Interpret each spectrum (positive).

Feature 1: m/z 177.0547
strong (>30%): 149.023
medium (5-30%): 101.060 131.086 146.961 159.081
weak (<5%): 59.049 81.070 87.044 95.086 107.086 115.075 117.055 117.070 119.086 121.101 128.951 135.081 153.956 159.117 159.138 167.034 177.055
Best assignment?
Precursor loses C2H4 to 149.023. Tentatively Monoethyl phthalate, CCOC(=O)c1ccccc1C(=O)O or a related isomer (C10H10O4, [M+H-H2O]+). RT = 693 s.
Structure candidates for C10H10O4 [M+H-H2O]+, most likely first: Monoethyl phthalate, CCOC(=O)c1ccccc1C(=O)O: 0.27 | none of these: 0.73

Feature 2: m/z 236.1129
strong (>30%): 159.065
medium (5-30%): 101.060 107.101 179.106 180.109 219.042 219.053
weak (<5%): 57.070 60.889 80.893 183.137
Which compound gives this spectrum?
Assigned ions: 159.065 C7H11O4+, 101.060 C5H9O2+, 57.070 C4H9+. Tentatively triacetin, CC(=O)OCC(COC(C)=O)OC(C)=O or a related isomer (C9H14O6, [M+NH4]+). RT = 694 s.
Structure candidates for C9H14O6 [M+NH4]+, most likely first: triacetin, CC(=O)OCC(COC(C)=O)OC(C)=O: 0.38 | 1,1-diacetyloxypropan-2-yl acetate, CC(=O)OC(C)C(OC(C)=O)OC(C)=O: 0.08 | none of these: 0.54

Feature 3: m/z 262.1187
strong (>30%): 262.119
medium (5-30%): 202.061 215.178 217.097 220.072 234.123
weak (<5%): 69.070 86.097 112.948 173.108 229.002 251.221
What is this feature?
Precursor loses CO to 234.123, C3H6 to 220.072, CH3NO to 217.097. Peaks explained: 220.072 C10H10N3O3+, 217.097 C12H13N2O2+. [M+H]+ of C13H15N3O3, probably Imazapyr, CC(C)C1(C)NC(c2ncccc2C(=O)O)=NC1=O. Class: Carboxylic acids and derivatives. RT = 694 s.
Structure candidates for C13H15N3O3 [M+H]+, most likely first: Imazapyr, CC(C)C1(C)NC(c2ncccc2C(=O)O)=NC1=O: 0.81 | none of these: 0.19

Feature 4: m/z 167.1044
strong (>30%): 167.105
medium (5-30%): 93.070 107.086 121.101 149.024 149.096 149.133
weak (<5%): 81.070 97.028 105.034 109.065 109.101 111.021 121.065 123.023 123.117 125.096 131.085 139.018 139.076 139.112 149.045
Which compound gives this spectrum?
Fragments with one fitting formula: 125.096 C8H13O+, 121.065 C8H9O+, 109.065 C7H9O+, 93.070 C7H9+. Formula: undetermined. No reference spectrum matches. RT = 711 s

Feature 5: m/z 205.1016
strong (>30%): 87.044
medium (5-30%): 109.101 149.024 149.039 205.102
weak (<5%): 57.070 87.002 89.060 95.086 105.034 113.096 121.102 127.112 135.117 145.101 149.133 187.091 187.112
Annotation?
Fragments with one fitting formula: 109.101 C8H13+, 87.044 C4H7O2+. Formula: undetermined. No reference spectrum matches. RT = 714 s

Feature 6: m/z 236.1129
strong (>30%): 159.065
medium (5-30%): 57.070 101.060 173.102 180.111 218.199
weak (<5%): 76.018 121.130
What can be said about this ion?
Fragment formulas: 159.065 C7H11O4+, 101.060 C5H9O2+, 57.070 C4H9+. Tentatively triacetin, CC(=O)OCC(COC(C)=O)OC(C)=O or a related isomer (C9H14O6, [M+NH4]+). RT = 715 s.
Structure candidates for C9H14O6 [M+NH4]+, most likely first: triacetin, CC(=O)OCC(COC(C)=O)OC(C)=O: 0.39 | 1,1-diacetyloxypropan-2-yl acetate, CC(=O)OC(C)C(OC(C)=O)OC(C)=O: 0.08 | none of these: 0.53

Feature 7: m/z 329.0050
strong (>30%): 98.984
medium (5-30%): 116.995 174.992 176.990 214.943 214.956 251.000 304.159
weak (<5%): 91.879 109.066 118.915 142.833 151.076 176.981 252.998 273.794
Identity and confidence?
Ion formula probably C9H19Cl3O4P+. What was isolated is the M+2 isotope of that ion. RT = 715 s

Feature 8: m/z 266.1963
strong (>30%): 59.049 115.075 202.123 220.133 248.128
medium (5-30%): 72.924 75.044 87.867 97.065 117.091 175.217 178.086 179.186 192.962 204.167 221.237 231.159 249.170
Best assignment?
Precursor loses NH3 to 249.170, H2O + NH3 to 231.159. Peaks explained: 249.170 C12H25O5+, 231.159 C12H23O4+, 117.091 C6H13O2+, 115.075 C6H11O2+, 97.065 C6H9O+, 59.049 C3H7O+. Ion formula probably C12H28NO5+. RT = 716 s

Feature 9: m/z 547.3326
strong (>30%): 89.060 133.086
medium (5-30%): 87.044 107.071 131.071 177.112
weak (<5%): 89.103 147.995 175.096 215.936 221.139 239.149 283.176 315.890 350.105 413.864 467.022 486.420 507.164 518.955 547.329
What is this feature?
Main product ions: 177.112 C8H17O4+, 133.086 C6H13O3+, 131.071 C6H11O3+, 107.071 C4H11O3+, 89.060 C4H9O2+, 87.044 C4H7O2+. [M+H]+ of C24H50O13, probably dodecaethylene glycol, OCCOCCOCCOCCOCCOCCOCCOCCOCCOCCOCCOCCO. Class: Organooxygen compounds. RT = 720 s.
Structure candidates for C24H50O13 [M+H]+, most likely first: dodecaethylene glycol, OCCOCCOCCOCCOCCOCCOCCOCCOCCOCCOCCOCCO: 0.84 | none of these: 0.16

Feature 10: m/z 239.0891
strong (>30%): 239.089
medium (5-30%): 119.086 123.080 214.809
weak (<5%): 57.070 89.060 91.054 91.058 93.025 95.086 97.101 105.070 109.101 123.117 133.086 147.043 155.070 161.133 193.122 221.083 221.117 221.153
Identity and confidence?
Ion formula probably C10H16NaO5+. This ion alone may not settle the call. RT = 721 s

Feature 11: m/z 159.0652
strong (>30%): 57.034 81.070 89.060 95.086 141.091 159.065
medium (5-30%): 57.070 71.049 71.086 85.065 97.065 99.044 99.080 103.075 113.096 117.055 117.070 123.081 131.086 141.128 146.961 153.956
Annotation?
Precursor loses C2H2O to 117.055, C2H4O2 to 99.044, C2H2O3 to 85.065. Main product ions: 103.075 C5H11O2+, 99.044 C5H7O2+, 89.060 C4H9O2+, 81.070 C6H9+, 71.049 C4H7O+, 57.034 C3H5O+. Likely formula C7H10O4 ([M+H]+, ion C7H11O4+). RT = 722 s

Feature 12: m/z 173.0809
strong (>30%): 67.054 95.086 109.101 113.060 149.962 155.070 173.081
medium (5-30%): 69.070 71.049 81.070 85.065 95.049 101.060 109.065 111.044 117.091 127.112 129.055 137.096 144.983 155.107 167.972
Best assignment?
Precursor loses H2O to 155.070, C2H4O2 to 113.060, CH2O2 + H2O to 109.065. Fragment formulas: 155.070 C8H11O3+, 117.091 C6H13O2+, 113.060 C6H9O2+, 111.044 C6H7O2+, 95.086 C7H11+, 67.054 C5H7+. Ion formula C8H13O4+; adduct and structure open. RT = 724 s

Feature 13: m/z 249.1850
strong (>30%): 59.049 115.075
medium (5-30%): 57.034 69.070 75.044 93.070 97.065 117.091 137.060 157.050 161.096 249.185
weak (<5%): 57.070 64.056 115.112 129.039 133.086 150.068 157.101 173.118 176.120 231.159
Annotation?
Fragment formulas: 115.075 C6H11O2+, 59.049 C3H7O+. Likely formula C16H24O2 ([M+H]+, ion C16H25O2+). RT = 724 s

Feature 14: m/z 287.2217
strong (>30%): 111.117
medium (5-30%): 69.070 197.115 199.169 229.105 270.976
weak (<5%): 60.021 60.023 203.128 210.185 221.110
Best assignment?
Assigned ions: 203.128 C10H19O4+, 199.169 C12H23O2+, 111.117 C8H15+, 69.070 C5H9+. [M+H]+ of C16H30O4; probably 2,2,4-Trimethyl-1,3-pentadienol diisobutyrate, CC(C)C(=O)OCC(C)(C)C(OC(=O)C(C)C)C(C)C or a near isomer. Class: Carboxylic acids and derivatives. RT = 725 s.
Structure candidates for C16H30O4 [M+H]+, most likely first: 2,2,4-Trimethyl-1,3-pentadienol diisobutyrate, CC(C)C(=O)OCC(C)(C)C(OC(=O)C(C)C)C(C)C: 0.44 | none of these: 0.56

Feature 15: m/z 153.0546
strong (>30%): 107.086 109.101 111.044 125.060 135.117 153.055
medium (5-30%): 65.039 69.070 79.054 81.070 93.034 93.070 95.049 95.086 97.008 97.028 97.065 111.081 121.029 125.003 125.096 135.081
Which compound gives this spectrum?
Precursor loses CO to 125.060, CH4O to 121.029, C2H2O to 111.044, C2H4O2 to 93.034. Fragment formulas: 125.060 C7H9O2+, 111.044 C6H7O2+. Likely formula C8H8O3 ([M+H]+, ion C8H9O3+). RT = 726 s

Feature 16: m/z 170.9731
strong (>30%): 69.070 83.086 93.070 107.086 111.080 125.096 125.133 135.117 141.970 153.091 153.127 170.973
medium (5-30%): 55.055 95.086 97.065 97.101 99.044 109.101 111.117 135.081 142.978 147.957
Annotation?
Precursor loses CO to 142.978. Formula: undetermined. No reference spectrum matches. RT = 726 s

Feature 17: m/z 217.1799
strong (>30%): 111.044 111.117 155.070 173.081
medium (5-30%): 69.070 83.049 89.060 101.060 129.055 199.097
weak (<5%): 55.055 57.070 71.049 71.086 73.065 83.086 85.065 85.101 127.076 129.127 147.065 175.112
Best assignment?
Assigned ions: 111.117 C8H15+, 69.070 C5H9+. Likely formula C12H24O3 ([M+H]+, ion C12H25O3+). RT = 728 s

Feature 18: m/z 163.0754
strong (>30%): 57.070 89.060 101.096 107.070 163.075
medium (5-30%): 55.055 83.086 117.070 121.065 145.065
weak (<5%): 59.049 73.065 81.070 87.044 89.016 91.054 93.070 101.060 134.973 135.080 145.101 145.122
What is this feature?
Precursor loses H2O to 145.065, C2H2O to 121.065. Fragments: 145.065 C10H9O+, 55.055 C4H7+. Ion formula C10H11O2+; adduct and structure open. RT = 729 s

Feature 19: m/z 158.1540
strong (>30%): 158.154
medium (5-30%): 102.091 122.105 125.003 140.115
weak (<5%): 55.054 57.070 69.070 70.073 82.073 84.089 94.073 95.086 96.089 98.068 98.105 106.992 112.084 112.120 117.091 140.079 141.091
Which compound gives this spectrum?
Precursor loses C4H8 to 102.091. Fragments: 102.091 C5H12NO+, 95.086 C7H11+, 69.070 C5H9+, 57.070 C4H9+, 55.054 C4H7+. Likely formula C9H19NO ([M+H]+, ion C9H20NO+). RT = 729 s

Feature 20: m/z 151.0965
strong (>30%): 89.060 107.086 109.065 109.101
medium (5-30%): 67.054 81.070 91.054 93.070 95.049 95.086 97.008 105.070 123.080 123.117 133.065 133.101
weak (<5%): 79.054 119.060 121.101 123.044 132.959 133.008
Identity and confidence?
Main product ions: 89.060 C4H9O2+, 79.054 C6H7+, 67.054 C5H7+. Likely formula C6H14O4 ([M+H]+, ion C6H15O4+). Some main peaks are unassigned, so the spectrum may be mixed. RT = 729 s

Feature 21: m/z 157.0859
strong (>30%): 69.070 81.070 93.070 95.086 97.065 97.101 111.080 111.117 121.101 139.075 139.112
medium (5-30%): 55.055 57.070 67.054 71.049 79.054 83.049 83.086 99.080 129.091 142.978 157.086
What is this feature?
Precursor loses H2O to 139.075, CH2O2 to 111.080, C2H4O2 to 97.065, CH2O2 + H2O to 93.070. Peaks explained: 139.075 C8H11O2+, 111.080 C7H11O+, 97.065 C6H9O+, 95.086 C7H11+, 93.070 C7H9+, 69.070 C5H9+. Likely formula C8H12O3 ([M+H]+, ion C8H13O3+). RT = 731 s

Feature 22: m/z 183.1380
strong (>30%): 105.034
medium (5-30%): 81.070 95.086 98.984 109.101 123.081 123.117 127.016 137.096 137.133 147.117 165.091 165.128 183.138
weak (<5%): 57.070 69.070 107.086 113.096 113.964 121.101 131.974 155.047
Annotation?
Precursor loses C2H4O2 to 123.117. Peaks explained: 123.117 C9H15+, 109.101 C8H13+, 95.086 C7H11+. Likely formula C11H18O2 ([M+H]+, ion C11H19O2+). RT = 731 s

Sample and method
Sample: run type: blank; method: laboratory 24
Dataset: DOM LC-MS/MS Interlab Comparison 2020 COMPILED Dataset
